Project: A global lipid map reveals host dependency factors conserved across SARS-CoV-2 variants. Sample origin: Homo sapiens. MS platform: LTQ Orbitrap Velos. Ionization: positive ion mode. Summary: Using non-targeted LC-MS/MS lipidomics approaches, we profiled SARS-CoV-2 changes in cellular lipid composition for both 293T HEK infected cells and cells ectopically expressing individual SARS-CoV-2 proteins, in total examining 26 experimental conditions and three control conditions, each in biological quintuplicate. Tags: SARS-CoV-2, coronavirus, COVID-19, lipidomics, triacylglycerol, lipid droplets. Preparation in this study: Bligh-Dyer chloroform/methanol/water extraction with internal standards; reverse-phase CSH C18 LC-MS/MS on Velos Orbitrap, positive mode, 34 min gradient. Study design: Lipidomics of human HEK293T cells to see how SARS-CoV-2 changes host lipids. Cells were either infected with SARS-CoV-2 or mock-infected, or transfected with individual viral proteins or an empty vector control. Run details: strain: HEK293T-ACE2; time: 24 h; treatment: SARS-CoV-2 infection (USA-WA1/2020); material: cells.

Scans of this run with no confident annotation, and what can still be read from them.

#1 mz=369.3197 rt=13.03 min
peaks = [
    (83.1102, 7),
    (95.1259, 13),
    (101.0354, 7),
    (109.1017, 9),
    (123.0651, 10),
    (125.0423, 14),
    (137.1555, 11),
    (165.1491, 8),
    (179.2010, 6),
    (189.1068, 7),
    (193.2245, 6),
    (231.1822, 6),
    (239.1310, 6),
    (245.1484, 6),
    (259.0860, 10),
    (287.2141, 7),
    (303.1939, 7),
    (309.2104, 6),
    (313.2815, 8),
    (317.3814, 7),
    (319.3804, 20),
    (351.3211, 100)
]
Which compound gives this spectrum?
By mass alone: 109.1017 C8H13+, 101.0354 C3H5N2O2+. Formula: undetermined. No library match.

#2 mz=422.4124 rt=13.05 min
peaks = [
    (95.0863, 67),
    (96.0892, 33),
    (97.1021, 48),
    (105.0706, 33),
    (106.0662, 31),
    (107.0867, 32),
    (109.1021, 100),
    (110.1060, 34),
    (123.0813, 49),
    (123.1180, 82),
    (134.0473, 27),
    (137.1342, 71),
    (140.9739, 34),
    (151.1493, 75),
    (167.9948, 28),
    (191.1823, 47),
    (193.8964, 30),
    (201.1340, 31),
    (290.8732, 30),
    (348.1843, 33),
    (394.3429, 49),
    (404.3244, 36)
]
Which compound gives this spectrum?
By mass alone: 151.1493 C11H19+, 123.0813 C8H11O+, 109.1021 C8H13+, 105.0706 C8H9+, 97.1021 C7H13+, 95.0863 C7H11+. Formula: undetermined. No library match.

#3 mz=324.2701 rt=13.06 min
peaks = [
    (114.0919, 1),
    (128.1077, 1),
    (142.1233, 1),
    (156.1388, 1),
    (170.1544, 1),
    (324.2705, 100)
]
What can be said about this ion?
Best ion formula, uncertain: C23H34N+. A better scan would help confirm this.

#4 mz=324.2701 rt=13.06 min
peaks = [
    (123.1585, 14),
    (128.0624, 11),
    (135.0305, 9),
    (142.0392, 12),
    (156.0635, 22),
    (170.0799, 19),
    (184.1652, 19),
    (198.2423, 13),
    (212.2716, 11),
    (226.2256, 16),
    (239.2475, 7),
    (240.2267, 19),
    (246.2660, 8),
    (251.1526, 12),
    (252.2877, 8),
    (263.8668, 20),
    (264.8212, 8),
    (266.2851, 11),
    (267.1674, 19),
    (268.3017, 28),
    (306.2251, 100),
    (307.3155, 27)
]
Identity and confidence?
Best ion formula, uncertain: C23H34N+. A better scan would help confirm this. Much of the strong signal is not assigned to this ion.

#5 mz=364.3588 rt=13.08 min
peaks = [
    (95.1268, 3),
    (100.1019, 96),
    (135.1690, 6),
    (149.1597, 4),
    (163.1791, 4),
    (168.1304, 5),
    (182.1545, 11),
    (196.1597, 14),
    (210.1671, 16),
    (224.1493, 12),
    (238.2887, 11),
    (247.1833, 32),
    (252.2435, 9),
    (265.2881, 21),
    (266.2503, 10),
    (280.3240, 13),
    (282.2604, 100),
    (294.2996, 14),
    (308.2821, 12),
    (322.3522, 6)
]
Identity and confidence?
Best ion formula, uncertain: C24H46NO+. A better scan would help confirm this. Much of the strong signal is not assigned to this ion.

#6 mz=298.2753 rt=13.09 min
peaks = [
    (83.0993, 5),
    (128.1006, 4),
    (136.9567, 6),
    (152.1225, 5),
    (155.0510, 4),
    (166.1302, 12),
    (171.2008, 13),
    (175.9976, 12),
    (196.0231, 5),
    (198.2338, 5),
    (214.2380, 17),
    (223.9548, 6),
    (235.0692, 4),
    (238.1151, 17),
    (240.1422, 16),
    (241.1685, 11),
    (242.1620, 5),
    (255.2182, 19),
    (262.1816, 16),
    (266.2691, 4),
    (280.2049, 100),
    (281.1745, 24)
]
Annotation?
Best ion formula, uncertain: C18H36NO2+. Much of the strong signal is not assigned to this ion.

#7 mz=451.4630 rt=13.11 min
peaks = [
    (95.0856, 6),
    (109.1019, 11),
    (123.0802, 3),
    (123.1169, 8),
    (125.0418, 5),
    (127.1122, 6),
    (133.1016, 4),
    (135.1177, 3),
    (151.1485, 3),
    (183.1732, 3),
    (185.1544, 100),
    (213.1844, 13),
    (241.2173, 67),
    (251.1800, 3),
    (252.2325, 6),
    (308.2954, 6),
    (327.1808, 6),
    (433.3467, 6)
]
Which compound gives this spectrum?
By mass alone: 127.1122 C8H15O+, 123.1169 C9H15+, 109.1019 C8H13+, 95.0856 C7H11+. Formula: undetermined. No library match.

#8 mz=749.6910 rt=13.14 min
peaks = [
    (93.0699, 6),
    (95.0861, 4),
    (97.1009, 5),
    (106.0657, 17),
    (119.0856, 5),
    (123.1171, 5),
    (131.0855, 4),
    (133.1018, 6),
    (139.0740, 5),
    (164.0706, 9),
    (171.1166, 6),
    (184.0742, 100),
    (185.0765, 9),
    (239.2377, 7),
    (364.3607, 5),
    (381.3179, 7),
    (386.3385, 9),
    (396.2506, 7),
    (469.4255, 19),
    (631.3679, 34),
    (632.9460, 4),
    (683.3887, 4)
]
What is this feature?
By mass alone: 133.1018 C10H13+, 123.1171 C9H15+, 119.0856 C9H11+, 106.0657 C7H8N+, 93.0699 C7H9+. Formula: undetermined. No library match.
